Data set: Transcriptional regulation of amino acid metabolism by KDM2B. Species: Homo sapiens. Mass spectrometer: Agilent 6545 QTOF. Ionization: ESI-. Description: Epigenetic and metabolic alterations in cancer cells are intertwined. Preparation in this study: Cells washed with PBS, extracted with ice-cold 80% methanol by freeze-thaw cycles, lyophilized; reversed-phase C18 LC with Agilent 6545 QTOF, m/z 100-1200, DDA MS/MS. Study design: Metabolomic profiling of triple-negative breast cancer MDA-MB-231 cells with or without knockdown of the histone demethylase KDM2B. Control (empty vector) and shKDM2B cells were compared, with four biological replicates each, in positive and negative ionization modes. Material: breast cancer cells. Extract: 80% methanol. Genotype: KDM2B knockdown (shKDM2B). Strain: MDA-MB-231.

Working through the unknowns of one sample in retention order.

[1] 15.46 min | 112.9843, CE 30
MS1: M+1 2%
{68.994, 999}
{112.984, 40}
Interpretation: Ion C2F3O2-, likely [M-H]- of C2HF3O2; structure open. Class: Carboxylic acids and derivatives. Estimated probability 0.81.
Ranked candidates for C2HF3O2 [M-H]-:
30% Trifluoroacetic acid, O=C(O)C(F)(F)F
4% 2,2-difluoro-2-hydroxyacetyl fluoride, O=C(F)C(O)(F)F
66% none of these
Annotated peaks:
68.994 CF3- (CO2 lost)
112.984 precursor

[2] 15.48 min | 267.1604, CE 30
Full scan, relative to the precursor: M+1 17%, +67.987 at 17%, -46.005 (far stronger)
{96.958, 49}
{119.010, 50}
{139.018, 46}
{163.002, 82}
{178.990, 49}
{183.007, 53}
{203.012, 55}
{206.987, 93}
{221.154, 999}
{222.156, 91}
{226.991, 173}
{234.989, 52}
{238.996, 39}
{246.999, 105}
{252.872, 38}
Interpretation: Best ion formula, uncertain: C15H23O4-.

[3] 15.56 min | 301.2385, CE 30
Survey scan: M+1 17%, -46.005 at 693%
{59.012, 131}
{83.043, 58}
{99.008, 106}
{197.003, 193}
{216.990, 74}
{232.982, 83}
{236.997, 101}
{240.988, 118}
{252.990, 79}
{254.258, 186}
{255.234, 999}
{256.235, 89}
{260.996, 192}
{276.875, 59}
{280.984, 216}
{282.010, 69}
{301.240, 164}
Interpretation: Best ion formula, uncertain: C17H33O4-.

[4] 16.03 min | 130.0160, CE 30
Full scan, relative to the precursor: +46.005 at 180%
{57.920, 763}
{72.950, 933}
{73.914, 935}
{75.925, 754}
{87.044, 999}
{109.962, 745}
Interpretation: Likely inorganic or metal-containing ion. Estimated probability 0.65.

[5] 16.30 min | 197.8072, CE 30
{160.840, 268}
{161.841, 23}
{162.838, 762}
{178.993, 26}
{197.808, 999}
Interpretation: Likely inorganic or metal-containing ion. Estimated probability 0.80.

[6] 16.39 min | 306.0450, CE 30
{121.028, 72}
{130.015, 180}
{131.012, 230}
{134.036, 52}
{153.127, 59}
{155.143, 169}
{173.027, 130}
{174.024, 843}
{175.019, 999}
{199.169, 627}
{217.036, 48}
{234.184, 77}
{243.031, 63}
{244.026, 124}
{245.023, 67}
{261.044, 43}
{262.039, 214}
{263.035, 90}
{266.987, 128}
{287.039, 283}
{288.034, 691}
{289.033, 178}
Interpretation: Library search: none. No confident formula.

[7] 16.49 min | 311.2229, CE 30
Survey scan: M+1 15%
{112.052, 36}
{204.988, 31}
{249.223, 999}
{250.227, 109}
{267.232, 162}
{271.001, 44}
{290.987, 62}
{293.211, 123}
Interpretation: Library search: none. No confident formula. Neutral losses: H2O to 293.211, CO2 to 267.232.

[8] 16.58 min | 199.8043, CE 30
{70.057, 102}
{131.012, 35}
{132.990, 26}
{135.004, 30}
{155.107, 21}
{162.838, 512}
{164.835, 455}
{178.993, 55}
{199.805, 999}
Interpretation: Likely inorganic or metal-containing ion. A better scan would help confirm this. Estimated probability 0.78.

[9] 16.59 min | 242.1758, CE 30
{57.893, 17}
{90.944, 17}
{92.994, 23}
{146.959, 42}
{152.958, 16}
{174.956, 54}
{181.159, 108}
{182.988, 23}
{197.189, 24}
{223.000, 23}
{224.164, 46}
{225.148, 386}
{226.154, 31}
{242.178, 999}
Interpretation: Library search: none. Tentative formulas, best first: C13H24NO3-, score 0.95. The first would be C13H25NO3 as [M-H]-. Assuming C13H24NO3-: assigned ions: 225.148 C13H21O3-, 224.164 C13H22NO2-, 181.159 C12H21O-. Neutral losses: NH3 to 225.148, H2O to 224.164.

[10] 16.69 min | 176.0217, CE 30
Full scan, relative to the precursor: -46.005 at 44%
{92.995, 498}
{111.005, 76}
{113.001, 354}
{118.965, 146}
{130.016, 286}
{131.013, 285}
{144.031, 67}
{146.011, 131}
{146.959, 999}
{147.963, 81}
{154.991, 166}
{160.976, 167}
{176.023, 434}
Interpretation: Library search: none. No confident formula. Neutral losses: CH2O to 146.011, CH2O2 to 130.016.

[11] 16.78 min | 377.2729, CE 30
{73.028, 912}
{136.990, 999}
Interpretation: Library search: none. Tentative formulas, best first: C20H41O4S-, score 0.86. The first would be C20H42O4S as [M-H]-. Assuming C20H41O4S-: peaks explained: 136.990 C3H5O4S-, 73.028 C3H5O2-.

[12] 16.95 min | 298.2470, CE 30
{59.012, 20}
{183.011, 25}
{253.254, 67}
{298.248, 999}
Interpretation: Best ion formula, uncertain: C18H33O3-. What was isolated is the M+1 isotope of that ion.

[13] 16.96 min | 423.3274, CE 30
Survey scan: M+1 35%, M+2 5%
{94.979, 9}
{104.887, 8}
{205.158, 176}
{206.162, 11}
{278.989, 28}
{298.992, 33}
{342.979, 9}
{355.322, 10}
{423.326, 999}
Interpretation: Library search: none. Tentative formulas, best first: C29H43O2-, score 0.20.

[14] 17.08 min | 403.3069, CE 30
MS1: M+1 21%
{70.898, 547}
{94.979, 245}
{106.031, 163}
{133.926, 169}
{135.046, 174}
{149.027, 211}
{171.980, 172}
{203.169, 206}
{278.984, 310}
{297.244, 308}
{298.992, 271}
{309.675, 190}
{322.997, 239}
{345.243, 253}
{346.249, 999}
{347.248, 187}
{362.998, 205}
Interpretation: Best ion formula, uncertain: C22H43O6-. A better scan would help confirm this. Some main peaks are unassigned, so the spectrum may be mixed.

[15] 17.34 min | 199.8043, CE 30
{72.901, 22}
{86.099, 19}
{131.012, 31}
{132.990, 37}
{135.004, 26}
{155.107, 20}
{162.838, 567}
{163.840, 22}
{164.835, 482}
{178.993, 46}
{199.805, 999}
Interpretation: Likely inorganic or metal-containing ion. A better scan would help confirm this. Estimated probability 0.78.
